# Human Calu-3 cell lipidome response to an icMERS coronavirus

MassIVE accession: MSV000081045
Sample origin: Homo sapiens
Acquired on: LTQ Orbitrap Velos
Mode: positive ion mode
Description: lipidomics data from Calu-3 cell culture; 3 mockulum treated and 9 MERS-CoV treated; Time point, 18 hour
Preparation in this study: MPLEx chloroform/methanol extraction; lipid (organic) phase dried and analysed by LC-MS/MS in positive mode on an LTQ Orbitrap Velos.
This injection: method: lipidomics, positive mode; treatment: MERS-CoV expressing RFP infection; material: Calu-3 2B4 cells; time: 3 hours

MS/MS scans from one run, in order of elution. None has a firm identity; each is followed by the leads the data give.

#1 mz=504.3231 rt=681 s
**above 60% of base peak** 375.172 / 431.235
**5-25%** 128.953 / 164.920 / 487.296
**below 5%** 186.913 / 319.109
Tentative composition C29H47NO4P+.
Possible structures for C29H43O4P [M+NH4]+ (probability): CC(C)(C)c1cc2c(c(C(C)(C)C)c1)OP(=O)(O)Oc1c(cc(C(C)(C)C)cc1C(C)(C)C)C2, p=0.47; something else, p=0.53
Peaks: m/z 375.172 C21H28O4P+; m/z 431.235 C25H36O4P+ loss of C4H11N; m/z 487.296 C29H44O4P+ loss of NH3

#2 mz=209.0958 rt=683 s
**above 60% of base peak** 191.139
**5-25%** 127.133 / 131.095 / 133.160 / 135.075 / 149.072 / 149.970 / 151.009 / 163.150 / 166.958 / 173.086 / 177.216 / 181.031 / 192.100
Ion formula C15H13O+; adduct and structure open. This scan alone may not settle the call. Much of the strong signal is not assigned to this ion.

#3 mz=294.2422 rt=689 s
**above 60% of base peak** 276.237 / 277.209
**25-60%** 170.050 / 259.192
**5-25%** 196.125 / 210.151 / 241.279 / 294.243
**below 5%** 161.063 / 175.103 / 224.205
Tentative composition C18H32NO2+. Much of the strong signal is not assigned to this ion.

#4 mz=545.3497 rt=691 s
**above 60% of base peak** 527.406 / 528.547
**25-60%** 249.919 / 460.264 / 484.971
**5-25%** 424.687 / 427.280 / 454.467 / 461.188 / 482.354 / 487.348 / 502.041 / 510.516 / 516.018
Tentative composition C31H50N2O4P+. Another ion of the same compound would help confirm this. Much of the strong signal is not assigned to this ion.

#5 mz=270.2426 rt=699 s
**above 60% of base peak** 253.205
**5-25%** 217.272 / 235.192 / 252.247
Ion formula C16H32NO2+; adduct and structure open.

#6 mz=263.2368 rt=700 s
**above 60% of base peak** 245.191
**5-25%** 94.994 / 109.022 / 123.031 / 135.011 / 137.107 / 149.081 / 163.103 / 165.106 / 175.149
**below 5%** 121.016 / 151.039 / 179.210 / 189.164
Ion formula C18H31O+; adduct and structure open. This scan alone may not settle the call. Much of the strong signal is not assigned to this ion.

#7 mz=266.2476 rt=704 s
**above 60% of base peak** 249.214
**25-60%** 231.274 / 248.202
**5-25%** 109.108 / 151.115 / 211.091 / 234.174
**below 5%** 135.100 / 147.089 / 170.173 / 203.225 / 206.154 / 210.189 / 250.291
Tentative composition C17H32NO+. Much of the strong signal is not assigned to this ion.

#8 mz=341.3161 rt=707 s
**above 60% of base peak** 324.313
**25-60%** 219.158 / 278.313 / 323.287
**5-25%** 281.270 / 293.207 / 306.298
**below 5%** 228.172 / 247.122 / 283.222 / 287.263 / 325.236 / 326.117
Tentative composition C20H41N2O2+.
